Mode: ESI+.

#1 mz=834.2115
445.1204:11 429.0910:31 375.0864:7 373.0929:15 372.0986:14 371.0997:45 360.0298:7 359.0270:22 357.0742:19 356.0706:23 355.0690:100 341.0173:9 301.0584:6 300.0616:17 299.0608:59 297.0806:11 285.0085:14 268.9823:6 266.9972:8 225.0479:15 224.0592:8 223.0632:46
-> Likely siloxane background ion. Estimated probability 0.95. Eluted at 764 s.

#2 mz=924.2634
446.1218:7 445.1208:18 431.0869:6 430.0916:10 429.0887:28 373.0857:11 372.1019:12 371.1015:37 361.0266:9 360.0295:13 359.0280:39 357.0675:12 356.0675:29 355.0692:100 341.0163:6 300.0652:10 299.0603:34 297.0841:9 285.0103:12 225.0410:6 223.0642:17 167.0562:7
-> Likely siloxane background ion. Estimated probability 0.95. Eluted at 682 s.

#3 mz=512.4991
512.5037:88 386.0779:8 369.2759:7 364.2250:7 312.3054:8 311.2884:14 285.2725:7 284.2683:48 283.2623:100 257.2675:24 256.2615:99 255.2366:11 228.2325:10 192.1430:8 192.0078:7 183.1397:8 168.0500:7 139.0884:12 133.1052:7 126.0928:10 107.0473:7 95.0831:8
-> Tentative composition C32H66NO3+. This scan alone may not settle the call. Estimated probability 0.68. Eluted at 680 s.
Annotated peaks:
  512.5037: C32H66NO3+ precursor
  283.2623: C18H35O2+
  256.2615: C16H34NO+
  228.2325: C14H30NO+
  183.1397: C11H19O2+
  126.0928: C7H12NO+
  107.0473: C7H7O+

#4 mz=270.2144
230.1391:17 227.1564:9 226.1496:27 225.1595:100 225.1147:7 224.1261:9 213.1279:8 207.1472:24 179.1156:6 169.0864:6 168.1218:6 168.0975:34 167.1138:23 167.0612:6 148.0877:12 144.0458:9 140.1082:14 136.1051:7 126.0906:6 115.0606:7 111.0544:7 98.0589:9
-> Tentative composition C14H28N3O2+. This scan alone may not settle the call. Estimated probability 0.83. Eluted at 754 s.
Annotated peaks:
  225.1595: C12H21N2O2+
  207.1472: C12H19N2O+
  148.0877: C8H10N3+
  140.1082: C8H14NO+
  126.0906: C7H12NO+
  111.0544: C5H7N2O+
  98.0589: C5H8NO+

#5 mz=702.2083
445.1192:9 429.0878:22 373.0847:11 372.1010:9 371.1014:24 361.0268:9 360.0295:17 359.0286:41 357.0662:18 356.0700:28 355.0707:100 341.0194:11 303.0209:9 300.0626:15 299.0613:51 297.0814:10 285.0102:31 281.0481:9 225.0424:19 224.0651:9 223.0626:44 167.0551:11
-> Likely siloxane background ion. Estimated probability 0.95. Eluted at 772 s.

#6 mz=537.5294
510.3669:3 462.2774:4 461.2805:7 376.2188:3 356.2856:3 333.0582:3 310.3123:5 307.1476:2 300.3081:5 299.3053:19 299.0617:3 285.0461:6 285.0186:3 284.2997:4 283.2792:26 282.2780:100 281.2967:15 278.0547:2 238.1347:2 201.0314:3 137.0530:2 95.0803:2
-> [M+H]+ of C34H68N2O2; a weak lead is N-[2-(hexadecanoylamino)ethyl]hexadecanamide, CCCCCCCCCCCCCCCC(=O)NCCNC(=O)CCCCCCCCCCCCCCC or something close to it. This scan alone may not settle the call. Estimated probability 0.65. Eluted at 750 s.
Annotated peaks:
  310.3123: C20H40NO+
  299.3053: C18H39N2O+
  282.2780: C18H36NO+
  281.2967: C18H37N2+
Chance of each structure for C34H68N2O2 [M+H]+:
  N-[2-(hexadecanoylamino)ethyl]hexadecanamide, CCCCCCCCCCCCCCCC(=O)NCCNC(=O)CCCCCCCCCCCCCCC, p=65%
  other, p=35%

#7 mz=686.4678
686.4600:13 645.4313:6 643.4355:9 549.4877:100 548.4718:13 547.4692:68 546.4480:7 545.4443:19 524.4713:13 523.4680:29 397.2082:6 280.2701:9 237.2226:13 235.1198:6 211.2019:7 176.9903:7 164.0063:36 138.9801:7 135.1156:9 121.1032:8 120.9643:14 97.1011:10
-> A weak lead: PE 30:0, C35H70NO8P, [M+Na]+. This ion alone may not settle the call. Estimated probability 0.64. Eluted at 739 s.
Annotated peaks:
  643.4355: C33H65NaO8P+
  549.4877: C33H66NaO4+
  547.4692: C33H64NaO4+
  397.2082: C19H35NaO5P+
  237.2226: C16H29O+
  138.9801: C2H4O5P+
  97.1011: C7H13+

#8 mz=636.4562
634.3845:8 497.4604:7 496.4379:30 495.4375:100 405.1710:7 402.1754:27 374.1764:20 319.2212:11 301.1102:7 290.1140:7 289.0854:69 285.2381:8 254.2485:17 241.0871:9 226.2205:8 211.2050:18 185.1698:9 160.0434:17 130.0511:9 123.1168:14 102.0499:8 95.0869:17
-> Likely formula C33H66NO8P ([M+H]+, ion C33H67NO8P+). Likely class: Glycerophospholipids. Estimated probability 0.81. Eluted at 681 s.
Annotated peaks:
  497.4604: C31H61O4+
  495.4375: C31H59O4+
  290.1140: C12H21NO5P+
  254.2485: C16H32NO+
  241.0871: C15H13O3+
  211.2050: C14H27O+
  130.0511: C5H8NO3+
  123.1168: C9H15+
  95.0869: C7H11+

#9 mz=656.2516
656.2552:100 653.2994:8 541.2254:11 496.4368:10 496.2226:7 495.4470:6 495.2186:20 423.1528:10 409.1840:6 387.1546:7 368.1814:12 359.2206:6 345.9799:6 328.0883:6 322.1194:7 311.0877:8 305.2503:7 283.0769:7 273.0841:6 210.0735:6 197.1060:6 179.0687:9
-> Candidate ion formulas, none certain: C37H38NO10+, score 0.08. Eluted at 683 s.

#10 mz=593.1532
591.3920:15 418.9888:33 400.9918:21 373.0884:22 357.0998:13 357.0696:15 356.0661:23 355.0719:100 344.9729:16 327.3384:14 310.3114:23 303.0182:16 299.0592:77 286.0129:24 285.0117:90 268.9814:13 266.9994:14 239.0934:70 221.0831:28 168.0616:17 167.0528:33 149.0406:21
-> Likely siloxane background ion. Estimated probability 0.95. Eluted at 734 s.

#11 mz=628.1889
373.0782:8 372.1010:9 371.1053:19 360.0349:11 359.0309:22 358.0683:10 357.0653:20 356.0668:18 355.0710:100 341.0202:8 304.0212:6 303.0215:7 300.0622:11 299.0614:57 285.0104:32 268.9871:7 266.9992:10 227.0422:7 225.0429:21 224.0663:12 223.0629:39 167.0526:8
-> Likely siloxane background ion. Estimated probability 0.95. Eluted at 743 s.

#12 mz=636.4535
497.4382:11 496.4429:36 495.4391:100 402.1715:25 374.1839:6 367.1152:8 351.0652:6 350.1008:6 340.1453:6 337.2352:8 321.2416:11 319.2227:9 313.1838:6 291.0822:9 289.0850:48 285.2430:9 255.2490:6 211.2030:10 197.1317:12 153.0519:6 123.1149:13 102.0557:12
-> Tentative composition C33H67NO8P+. Estimated probability 0.58. Eluted at 680 s.
Annotated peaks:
  495.4391: C31H59O4+
  337.2352: C20H33O4+
  321.2416: C20H33O3+
  285.2430: C17H33O3+
  102.0557: C4H8NO2+

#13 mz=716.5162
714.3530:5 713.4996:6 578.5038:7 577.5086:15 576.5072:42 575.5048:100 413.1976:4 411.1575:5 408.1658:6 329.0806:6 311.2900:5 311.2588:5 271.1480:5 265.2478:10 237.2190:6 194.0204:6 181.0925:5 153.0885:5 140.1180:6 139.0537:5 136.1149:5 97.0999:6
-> Likely the lipid PE 34:2 (C39H74NO8P, [M+H]+). Estimated probability 0.75. Eluted at 773 s.
Annotated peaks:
  575.5048: C37H67O4+
  311.2588: C19H35O3+
  237.2190: C16H29O+
  194.0204: C5H9NO5P+
  97.0999: C7H13+

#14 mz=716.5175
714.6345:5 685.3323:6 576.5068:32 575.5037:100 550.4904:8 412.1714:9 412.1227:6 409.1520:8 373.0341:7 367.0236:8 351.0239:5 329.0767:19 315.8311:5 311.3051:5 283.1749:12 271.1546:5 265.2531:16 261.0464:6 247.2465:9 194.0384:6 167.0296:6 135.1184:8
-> Tentative composition C39H75NO8P+. Likely class: Glycerophospholipids. Estimated probability 0.87. Eluted at 779 s.
Annotated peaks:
  575.5037: C37H67O4+
  550.4904: C31H69NO4P+
  329.0767: C14H18O7P+
  271.1546: C14H23O5+
  265.2531: C18H33O+
  135.1184: C10H15+

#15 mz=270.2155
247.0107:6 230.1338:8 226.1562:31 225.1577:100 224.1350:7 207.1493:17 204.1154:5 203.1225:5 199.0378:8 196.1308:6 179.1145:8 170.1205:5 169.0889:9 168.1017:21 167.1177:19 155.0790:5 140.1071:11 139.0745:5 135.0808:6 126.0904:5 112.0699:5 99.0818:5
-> Likely formula C14H27N3O2 ([M+H]+, ion C14H28N3O2+). This scan alone may not settle the call. Estimated probability 0.80. Eluted at 753 s.
Annotated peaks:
  226.1562: C11H20N3O2+
  225.1577: C12H21N2O2+
  207.1493: C12H19N2O+
  168.1017: C9H14NO2+
  167.1177: C9H15N2O+
  140.1071: C8H14NO+
  139.0745: C8H11O2+
  135.0808: C9H11O+
  126.0904: C7H12NO+
  99.0818: C6H11O+

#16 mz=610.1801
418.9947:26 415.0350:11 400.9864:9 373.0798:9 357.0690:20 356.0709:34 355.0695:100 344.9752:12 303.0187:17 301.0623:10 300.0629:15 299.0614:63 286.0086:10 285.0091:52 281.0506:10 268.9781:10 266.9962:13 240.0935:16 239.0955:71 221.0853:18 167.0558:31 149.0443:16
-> Likely siloxane background ion. This scan alone may not settle the call. Estimated probability 0.90. Eluted at 764 s.

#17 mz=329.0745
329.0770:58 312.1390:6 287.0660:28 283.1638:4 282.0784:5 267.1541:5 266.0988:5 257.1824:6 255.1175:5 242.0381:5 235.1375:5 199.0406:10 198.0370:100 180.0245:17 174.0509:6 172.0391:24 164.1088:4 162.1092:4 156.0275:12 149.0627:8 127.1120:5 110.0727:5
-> Candidate ion formulas, none certain: C12H17N4O3S2+, score 0.10. Precursor loses C2H2O to 287.0660. Eluted at 776 s.

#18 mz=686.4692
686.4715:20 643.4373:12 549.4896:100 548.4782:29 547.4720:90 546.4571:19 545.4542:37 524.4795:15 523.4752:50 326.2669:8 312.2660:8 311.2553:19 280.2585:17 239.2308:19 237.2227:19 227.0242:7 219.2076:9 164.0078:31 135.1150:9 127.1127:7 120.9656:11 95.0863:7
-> Likely the lipid PE 30:0 (C35H70NO8P, [M+Na]+). This ion alone may not settle the call. Estimated probability 0.76. Eluted at 730 s.
Annotated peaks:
  686.4715: C35H70NNaO8P+ precursor
  643.4373: C33H65NaO8P+
  549.4896: C33H66NaO4+
  547.4720: C33H64NaO4+
  546.4571: C34H60NO4+
  545.4542: C33H62NaO4+
  280.2585: C16H35NNaO+
  237.2227: C16H29O+
  164.0078: C2H8NNaO4P+
  127.1127: C8H15O+
  95.0863: C7H11+

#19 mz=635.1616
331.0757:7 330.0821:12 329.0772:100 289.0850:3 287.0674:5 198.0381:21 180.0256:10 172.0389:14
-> Candidate ion formulas, none certain: C24H31N2O18+, score 0.10. Eluted at 766 s.

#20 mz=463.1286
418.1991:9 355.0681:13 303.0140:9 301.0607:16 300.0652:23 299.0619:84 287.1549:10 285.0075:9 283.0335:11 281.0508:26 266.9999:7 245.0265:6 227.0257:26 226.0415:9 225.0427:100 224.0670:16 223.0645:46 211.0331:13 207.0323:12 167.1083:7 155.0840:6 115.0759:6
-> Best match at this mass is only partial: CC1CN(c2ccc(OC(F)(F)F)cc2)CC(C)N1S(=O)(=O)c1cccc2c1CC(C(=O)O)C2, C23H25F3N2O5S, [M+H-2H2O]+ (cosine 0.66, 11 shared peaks). Eluted at 701 s.

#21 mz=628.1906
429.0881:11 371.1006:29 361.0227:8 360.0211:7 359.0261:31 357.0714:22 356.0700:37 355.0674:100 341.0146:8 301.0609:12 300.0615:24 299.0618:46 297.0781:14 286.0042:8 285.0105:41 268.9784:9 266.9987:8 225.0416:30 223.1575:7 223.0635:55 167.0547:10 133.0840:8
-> Likely siloxane background ion. Estimated probability 0.95. Eluted at 742 s.

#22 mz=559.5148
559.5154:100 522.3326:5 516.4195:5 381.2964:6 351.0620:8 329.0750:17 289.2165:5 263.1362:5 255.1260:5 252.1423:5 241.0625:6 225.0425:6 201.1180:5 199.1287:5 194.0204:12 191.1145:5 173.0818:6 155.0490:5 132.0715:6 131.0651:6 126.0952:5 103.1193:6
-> Tentative composition C34H68N2NaO2+. This ion alone may not settle the call. Eluted at 780 s.

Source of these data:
Species named by the depositors: Colostethus panamansis
MS platform: maXis
Study design: Bacterial isolates cultured from the skin of Panamanian rocket frogs were extracted and profiled by LC-MS/MS to map metabolites onto a 3D frog model. Isolates come from dorsal and ventral body regions of four frogs. Controls include an R2A medium blank and pure compounds.
Extract: ethyl acetate
Medium: R2A broth
Setting: ventral skin
Study: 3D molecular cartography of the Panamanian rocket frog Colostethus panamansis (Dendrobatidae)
